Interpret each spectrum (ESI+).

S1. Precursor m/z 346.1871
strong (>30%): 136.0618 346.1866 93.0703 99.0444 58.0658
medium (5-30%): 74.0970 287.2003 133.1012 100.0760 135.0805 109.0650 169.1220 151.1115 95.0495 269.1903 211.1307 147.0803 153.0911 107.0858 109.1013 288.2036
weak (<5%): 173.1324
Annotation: Low-mass fragments fit 153.0911 C9H13O2+, 151.1115 C10H15O+, 147.0803 C10H11O+, 135.0805 C9H11O+, 109.1013 C8H13+, 109.0650 C7H9O+, 107.0858 C8H11+, 100.0760 C5H10NO+, 99.0444 C5H7O2+, 95.0495 C6H7O+, 93.0703 C7H9+, 74.0970 C4H12N+. Observed at 146 s.

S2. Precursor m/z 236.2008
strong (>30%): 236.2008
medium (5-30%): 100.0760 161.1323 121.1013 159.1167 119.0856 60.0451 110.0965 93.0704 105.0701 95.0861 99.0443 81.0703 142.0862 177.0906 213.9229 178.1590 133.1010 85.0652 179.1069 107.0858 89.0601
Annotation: Ion formula probably C15H26NO+. Confidence 0.83. Observed at 145 s.
Fragment ions: 60.0451 C2H6NO+; 81.0703 C6H9+; 85.0652 C5H9O+; 93.0704 C7H9+; 95.0861 C7H11+; 100.0760 C5H10NO+; 105.0701 C8H9+; 107.0858 C8H11+; 110.0965 C7H12N+; 119.0856 C9H11+; 161.1323 C12H17+ (loss of C3H9NO); 178.1590 C12H20N+ (loss of C3H6O); 236.2008 C15H26NO+ precursor

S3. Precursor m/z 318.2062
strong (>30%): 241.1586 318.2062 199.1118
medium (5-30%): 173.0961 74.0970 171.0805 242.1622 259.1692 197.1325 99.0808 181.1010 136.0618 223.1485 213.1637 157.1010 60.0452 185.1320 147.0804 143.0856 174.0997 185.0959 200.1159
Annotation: Ion formula probably C19H28NO3+. Confidence 0.85. Observed at 146 s.
Fragment ions: 99.0808 C6H11O+; 143.0856 C11H11+; 147.0804 C10H11O+; 171.0805 C12H11O+; 173.0961 C12H13O+; 185.0959 C13H13O+; 185.1320 C14H17+; 197.1325 C15H17+; 199.1118 C14H15O+; 213.1637 C16H21+; 223.1485 C17H19+ (loss of C2H9NO3); 241.1586 C17H21O+ (loss of C2H7NO2); 259.1692 C17H23O2+ (loss of C2H5NO); 318.2062 C19H28NO3+ precursor

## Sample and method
Source given for the study: environmental samples
MS platform: Q Exactive HF
Preparation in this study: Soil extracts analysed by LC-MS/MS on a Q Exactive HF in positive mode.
Material: forest soil
Method: positive mode LC-MS/MS, Q Exactive HF
Setting: forest
Project: Tuebingen Forest Soil Meta-Metabolome
Keywords: Soil, Meta-Metabolome
